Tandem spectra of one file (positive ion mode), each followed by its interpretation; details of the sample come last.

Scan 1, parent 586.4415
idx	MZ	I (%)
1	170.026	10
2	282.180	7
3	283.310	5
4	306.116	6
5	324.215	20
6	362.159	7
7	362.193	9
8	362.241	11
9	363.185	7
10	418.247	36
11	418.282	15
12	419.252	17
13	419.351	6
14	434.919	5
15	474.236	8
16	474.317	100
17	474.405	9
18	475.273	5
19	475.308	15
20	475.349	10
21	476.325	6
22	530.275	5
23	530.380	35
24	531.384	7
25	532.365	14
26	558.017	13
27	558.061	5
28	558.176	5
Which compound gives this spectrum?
Best ion formula, uncertain: C36H61NO3P+. A better scan would help confirm this. tR 9.8 min.

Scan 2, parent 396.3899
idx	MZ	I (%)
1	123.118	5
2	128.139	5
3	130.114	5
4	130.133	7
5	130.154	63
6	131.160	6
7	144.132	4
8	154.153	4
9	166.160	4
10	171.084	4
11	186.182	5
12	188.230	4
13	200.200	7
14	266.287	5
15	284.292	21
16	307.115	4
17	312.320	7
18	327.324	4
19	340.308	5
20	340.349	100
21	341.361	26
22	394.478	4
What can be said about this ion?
Small ions: 130.133 C6H16N3+, 123.118 C9H15+. tR 9.9 min.

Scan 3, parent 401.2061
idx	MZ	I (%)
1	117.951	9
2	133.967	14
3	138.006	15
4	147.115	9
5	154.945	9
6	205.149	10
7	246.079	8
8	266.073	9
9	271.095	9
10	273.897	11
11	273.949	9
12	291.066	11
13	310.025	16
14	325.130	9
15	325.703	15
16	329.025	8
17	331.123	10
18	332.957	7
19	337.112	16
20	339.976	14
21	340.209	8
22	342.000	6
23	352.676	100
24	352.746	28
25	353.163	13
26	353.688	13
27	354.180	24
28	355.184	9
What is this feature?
Best ion formula, uncertain: C22H29N2O5+. A better scan would help confirm this. Much of the strong signal is not assigned to this ion. tR 10.4 min.

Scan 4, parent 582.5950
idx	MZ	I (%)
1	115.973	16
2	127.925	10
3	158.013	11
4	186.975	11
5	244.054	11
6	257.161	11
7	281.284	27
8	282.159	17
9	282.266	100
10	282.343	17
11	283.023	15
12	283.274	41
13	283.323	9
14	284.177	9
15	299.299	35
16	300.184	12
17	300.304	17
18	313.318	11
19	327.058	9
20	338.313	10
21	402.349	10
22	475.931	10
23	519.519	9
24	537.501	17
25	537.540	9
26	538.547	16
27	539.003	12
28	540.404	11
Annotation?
Best ion formula, uncertain: C36H76N3O2+. A better scan would help confirm this. tR 10.5 min.

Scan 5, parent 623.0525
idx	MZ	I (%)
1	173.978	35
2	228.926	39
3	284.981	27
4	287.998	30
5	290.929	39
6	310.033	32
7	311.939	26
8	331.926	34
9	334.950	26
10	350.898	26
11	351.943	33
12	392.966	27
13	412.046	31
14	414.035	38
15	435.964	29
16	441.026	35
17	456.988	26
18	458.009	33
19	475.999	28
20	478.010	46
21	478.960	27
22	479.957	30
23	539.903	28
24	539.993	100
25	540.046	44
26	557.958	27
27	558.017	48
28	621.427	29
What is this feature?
Tentative formulas, best first: C17H25N2O19P2+ (score 0.09, explains 91%). tR 11.8 min.

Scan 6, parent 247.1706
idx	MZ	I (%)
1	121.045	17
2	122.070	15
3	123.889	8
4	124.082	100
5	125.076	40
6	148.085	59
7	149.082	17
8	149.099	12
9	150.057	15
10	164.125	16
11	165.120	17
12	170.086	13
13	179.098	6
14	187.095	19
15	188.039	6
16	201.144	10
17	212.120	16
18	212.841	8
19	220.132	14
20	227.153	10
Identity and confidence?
Best ion formula, uncertain: C16H23O2+. A better scan would help confirm this. Much of the strong signal is not assigned to this ion. tR 12.3 min.

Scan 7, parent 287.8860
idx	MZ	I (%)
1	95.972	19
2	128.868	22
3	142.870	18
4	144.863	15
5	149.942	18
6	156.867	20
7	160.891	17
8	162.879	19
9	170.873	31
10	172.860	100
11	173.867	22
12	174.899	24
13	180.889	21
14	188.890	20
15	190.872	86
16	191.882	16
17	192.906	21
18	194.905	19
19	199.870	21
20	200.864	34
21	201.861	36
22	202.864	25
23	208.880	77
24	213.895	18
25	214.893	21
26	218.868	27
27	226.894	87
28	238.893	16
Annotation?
Likely inorganic or metal-containing ion. A better scan would help confirm this. Estimated probability 0.64. tR 12.6 min.

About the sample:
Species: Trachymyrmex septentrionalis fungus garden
Mass spectrometer: maXis
Preparation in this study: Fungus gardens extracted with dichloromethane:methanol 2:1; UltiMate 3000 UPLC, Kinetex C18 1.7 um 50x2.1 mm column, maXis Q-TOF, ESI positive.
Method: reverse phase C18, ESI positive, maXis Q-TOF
Extract: dichloromethane-methanol 2:1
Latitude and longitude as deposited: 34.39 N, 79.00 W
Material: fungus garden
Dataset: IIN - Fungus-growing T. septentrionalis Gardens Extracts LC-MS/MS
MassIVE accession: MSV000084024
